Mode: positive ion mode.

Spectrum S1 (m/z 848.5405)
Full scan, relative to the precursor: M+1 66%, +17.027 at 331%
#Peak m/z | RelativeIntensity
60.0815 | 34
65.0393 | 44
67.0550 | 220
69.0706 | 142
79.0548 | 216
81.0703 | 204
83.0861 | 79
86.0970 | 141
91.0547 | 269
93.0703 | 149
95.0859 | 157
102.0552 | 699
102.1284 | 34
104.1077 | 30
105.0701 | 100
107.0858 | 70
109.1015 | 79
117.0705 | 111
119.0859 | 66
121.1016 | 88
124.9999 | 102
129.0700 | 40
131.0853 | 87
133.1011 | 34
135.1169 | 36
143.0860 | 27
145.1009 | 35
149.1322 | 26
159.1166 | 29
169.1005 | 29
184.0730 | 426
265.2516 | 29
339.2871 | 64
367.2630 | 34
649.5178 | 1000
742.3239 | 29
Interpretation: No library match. No confident formula. Small ions: 131.0853 C10H11+, 121.1016 C9H13+, 119.0859 C9H11+, 117.0705 C9H9+, 109.1015 C8H13+, 107.0858 C8H11+, 105.0701 C8H9+, 102.0552 C4H8NO2+, 95.0859 C7H11+, 93.0703 C7H9+, 91.0547 C7H7+, 86.0970 C5H12N+, 83.0861 C6H11+, 81.0703 C6H9+, 79.0548 C6H7+, 69.0706 C5H9+, 67.0550 C5H7+. Often a marker: 91.0547 (benzyl or tropylium); isomers are possible. Retention 5.7 min. Collision energy 40.

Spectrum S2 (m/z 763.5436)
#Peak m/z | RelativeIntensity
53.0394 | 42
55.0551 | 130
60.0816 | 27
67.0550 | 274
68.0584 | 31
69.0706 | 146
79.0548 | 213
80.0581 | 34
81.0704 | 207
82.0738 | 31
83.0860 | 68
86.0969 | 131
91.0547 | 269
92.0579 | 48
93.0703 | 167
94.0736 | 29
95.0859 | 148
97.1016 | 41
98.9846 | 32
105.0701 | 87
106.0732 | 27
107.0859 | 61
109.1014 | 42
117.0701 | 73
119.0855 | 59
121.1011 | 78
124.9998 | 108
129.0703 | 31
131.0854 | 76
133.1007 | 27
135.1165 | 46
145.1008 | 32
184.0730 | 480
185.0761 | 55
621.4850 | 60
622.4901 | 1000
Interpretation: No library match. No confident formula. Small ions: 131.0854 C10H11+, 121.1011 C9H13+, 119.0855 C9H11+, 117.0701 C9H9+, 107.0859 C8H11+, 105.0701 C8H9+, 95.0859 C7H11+, 93.0703 C7H9+, 91.0547 C7H7+, 86.0969 C5H12N+, 83.0860 C6H11+, 81.0704 C6H9+, 79.0548 C6H7+, 69.0706 C5H9+, 67.0550 C5H7+, 55.0551 C4H7+. Often a marker: 91.0547 (benzyl or tropylium); isomers are possible. The spectrum may be mixed. Retention 5.4 min. Collision energy 40.

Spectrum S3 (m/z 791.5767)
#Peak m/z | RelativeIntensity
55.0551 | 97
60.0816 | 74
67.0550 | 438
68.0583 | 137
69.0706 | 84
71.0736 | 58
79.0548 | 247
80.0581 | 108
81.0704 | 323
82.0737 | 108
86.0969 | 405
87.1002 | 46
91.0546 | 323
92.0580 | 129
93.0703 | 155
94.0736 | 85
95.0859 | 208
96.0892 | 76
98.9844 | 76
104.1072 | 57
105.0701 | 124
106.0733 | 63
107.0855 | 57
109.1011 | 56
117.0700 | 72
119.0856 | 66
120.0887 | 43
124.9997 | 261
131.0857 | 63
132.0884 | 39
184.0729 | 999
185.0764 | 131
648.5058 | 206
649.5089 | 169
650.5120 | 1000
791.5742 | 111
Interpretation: A weak lead: PC O-38:7, C46H80NO7P, [M+H]+. What was isolated is the M+1 isotope of that ion. Confidence 0.67. The spectrum may be mixed. Retention 5.7 min. Collision energy 40.

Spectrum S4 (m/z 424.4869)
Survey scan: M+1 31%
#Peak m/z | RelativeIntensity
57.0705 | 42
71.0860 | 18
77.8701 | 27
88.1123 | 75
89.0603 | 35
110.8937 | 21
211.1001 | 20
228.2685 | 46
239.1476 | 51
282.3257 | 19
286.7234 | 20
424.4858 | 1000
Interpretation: The ion is C29H62N+. Retention 5.2 min. Collision energy 40.

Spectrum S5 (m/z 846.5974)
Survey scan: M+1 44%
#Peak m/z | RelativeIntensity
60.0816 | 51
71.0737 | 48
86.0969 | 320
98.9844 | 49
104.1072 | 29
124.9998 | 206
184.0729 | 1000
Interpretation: Ion formula probably C49H85NO8P+. Likely class: Glycerophospholipids. Confidence 0.82. Retention 5.2 min. Collision energy 40.
Peak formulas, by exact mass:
  60.0816: C3H10N+
  86.0969: C5H12N+
  98.9844: H4O4P+
  124.9998: C2H6O4P+

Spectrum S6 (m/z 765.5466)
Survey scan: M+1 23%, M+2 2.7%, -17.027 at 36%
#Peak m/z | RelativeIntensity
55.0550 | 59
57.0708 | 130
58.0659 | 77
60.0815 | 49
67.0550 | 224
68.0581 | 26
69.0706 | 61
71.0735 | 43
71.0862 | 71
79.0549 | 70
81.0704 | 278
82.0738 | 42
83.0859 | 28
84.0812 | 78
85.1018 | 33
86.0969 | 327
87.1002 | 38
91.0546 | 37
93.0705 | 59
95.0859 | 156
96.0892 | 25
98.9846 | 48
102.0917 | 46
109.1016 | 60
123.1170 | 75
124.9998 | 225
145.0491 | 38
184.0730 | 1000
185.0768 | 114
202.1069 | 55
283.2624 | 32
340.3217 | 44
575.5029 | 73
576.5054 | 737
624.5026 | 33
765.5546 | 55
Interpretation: Ion formula probably C40H79NO10P+. What was isolated is the M+1 isotope of that ion. Confidence 0.78. Retention 5.8 min. Collision energy 40.

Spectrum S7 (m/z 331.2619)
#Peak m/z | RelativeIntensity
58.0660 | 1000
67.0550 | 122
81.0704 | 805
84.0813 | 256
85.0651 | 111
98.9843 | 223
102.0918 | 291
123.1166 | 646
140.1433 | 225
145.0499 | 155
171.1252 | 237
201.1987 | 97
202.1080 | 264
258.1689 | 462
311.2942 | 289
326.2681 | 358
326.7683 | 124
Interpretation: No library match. No confident formula. Small ions: 140.1433 C9H18N+, 123.1166 C9H15+, 84.0813 C5H10N+, 81.0704 C6H9+, 67.0550 C5H7+, 58.0660 C3H8N+. Often a marker: 84.0813 (lysine or pipecolate immonium); isomers are possible. The spectrum may be mixed. Retention 5.3 min. Collision energy 40.

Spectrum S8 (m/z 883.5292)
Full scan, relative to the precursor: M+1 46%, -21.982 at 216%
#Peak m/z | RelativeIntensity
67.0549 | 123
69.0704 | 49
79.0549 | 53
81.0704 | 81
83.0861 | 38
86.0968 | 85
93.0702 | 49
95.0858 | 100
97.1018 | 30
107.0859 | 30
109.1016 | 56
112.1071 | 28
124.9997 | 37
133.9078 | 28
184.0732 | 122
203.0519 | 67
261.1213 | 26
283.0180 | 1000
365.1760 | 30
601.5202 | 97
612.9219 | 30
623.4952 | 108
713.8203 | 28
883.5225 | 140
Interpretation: Ion C45H81NaO13P+, likely [M+Na]+ of C45H81O13P; structure open. Confidence 0.76. Retention 5.5 min. Collision energy 40.
Peak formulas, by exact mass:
  67.0549: C5H7+
  69.0704: C5H9+
  79.0549: C6H7+
  81.0704: C6H9+
  93.0702: C7H9+
  95.0858: C7H11+
  109.1016: C8H13+
  203.0519: C6H12NaO6+

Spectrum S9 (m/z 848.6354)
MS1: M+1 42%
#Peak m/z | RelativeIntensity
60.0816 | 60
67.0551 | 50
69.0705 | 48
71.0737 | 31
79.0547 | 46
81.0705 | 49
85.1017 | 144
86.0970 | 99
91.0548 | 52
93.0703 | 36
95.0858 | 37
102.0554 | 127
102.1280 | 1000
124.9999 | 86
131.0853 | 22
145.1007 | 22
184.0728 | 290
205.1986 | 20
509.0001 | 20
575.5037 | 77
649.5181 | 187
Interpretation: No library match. No confident formula. Small ions: 102.1280 C6H16N+, 102.0554 C4H8NO2+, 91.0548 C7H7+, 86.0970 C5H12N+, 85.1017 C6H13+, 60.0816 C3H10N+. Retention 5.8 min. Collision energy 40.

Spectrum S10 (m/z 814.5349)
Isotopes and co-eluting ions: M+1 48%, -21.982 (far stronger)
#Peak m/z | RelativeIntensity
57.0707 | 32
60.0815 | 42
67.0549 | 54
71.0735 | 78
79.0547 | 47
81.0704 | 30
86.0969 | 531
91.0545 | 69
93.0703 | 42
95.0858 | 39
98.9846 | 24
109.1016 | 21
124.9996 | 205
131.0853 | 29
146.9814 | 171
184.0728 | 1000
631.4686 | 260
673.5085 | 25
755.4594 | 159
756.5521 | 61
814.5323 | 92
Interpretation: Ion formula probably C45H78NNaO8P+. Confidence 0.67. Retention 5.6 min. Collision energy 40.
Peak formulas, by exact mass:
  60.0815: C3H10N+
  67.0549: C5H7+
  79.0547: C6H7+
  86.0969: C5H12N+
  91.0545: C7H7+
  93.0703: C7H9+
  146.9814: C2H5NaO4P+
  814.5323: precursor

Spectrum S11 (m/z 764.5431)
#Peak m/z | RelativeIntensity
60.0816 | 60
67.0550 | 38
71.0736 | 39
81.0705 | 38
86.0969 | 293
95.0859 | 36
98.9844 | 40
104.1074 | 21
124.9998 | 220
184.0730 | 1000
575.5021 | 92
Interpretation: Ion formula probably C40H79NO10P+. Confidence 0.59. The spectrum may be mixed. Retention 5.7 min. Collision energy 40.
Peak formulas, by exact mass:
  60.0816: C3H10N+
  86.0969: C5H12N+
  124.9998: C2H6O4P+
  575.5021: C37H67O4+ (loss of C3H12NO6P)

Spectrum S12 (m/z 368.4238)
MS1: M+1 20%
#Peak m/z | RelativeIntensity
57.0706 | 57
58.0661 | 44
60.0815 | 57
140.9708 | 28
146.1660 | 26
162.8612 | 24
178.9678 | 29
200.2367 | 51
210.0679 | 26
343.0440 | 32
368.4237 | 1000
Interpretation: Ion formula probably C25H54N+. Confidence 0.82. Retention 5.7 min. Collision energy 40.
Chance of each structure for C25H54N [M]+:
  methyltrioctylammonium, CCCCCCCC[N+](C)(CCCCCCCC)CCCCCCCC, p=30%
  docosyl(trimethyl)azanium, CCCCCCCCCCCCCCCCCCCCCC[N+](C)(C)C, p=7%
  none of these, p=63%
Peak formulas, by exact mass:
  57.0706: C4H9+
  58.0661: C3H8N+
  60.0815: C3H10N+
  200.2367: C13H30N+ (loss of C12H24)
  368.4237: precursor

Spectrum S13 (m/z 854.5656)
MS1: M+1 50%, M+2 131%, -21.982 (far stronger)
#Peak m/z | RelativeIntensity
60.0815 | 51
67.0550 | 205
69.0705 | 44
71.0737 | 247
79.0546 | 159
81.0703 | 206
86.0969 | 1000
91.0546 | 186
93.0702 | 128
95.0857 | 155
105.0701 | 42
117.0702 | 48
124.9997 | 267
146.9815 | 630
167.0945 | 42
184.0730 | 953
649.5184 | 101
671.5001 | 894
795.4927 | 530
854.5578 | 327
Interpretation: The ion is C48H82NNaO8P+. A better scan would help confirm this. Confidence 0.92. Retention 5.8 min. Collision energy 40.
Peak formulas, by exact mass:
  60.0815: C3H10N+
  67.0550: C5H7+
  69.0705: C5H9+
  79.0546: C6H7+
  81.0703: C6H9+
  86.0969: C5H12N+
  91.0546: C7H7+
  93.0702: C7H9+
  95.0857: C7H11+
  105.0701: C8H9+
  117.0702: C9H9+
  146.9815: C2H5NaO4P+
  795.4927: C45H73NaO8P+ (loss of C3H9N)

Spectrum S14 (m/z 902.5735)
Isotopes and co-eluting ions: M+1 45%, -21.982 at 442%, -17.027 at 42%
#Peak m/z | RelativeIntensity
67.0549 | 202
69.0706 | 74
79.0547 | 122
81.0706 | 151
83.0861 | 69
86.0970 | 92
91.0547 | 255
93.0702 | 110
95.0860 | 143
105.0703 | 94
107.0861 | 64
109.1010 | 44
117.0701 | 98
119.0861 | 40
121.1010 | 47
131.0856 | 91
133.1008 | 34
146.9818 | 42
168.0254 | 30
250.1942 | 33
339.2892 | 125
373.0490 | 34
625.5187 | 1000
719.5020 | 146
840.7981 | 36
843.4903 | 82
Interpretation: Ion C47H85NO13P+, likely [M+NH4]+ of C47H81O13P; structure open. A better scan would help confirm this. Confidence 0.89. Retention 5.2 min. Collision energy 40.
Peak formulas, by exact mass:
  67.0549: C5H7+
  69.0706: C5H9+
  79.0547: C6H7+
  81.0706: C6H9+
  83.0861: C6H11+
  91.0547: C7H7+
  93.0702: C7H9+
  95.0860: C7H11+
  105.0703: C8H9+
  107.0861: C8H11+
  109.1010: C8H13+
  117.0701: C9H9+
  119.0861: C9H11+
  121.1010: C9H13+
  131.0856: C10H11+
  339.2892: C21H39O3+
  719.5020: C42H72O7P+ (loss of C5H13NO6)

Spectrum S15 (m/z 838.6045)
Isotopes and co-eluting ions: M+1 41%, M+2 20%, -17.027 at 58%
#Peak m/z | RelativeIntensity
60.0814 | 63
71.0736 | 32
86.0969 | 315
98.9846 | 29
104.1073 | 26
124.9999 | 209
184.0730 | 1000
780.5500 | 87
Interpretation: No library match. No confident formula. Small ions: 86.0969 C5H12N+, 60.0814 C3H10N+. Retention 5.7 min. Collision energy 40.

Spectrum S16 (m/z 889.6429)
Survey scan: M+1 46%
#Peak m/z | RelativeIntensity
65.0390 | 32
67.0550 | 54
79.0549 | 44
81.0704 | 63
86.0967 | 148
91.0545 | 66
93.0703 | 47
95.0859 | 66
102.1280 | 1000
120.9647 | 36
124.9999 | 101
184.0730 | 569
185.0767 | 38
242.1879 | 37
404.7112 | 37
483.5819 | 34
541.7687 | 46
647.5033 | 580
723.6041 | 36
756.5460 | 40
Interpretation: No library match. No confident formula. Small ions: 102.1280 C6H16N+, 95.0859 C7H11+, 91.0545 C7H7+, 86.0967 C5H12N+, 81.0704 C6H9+, 67.0550 C5H7+. Retention 5.7 min. Collision energy 40.

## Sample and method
Species: Mus musculus
Mass spectrometer: Thermo Q Exactive Plus Orbitrap
Method: positive ion mode, reversed phase C18
Material: heart
Genotype: Fgf21 floxed control (wild type)
Time: 2 weeks post-surgery
Treatment: transverse aortic constriction
Study: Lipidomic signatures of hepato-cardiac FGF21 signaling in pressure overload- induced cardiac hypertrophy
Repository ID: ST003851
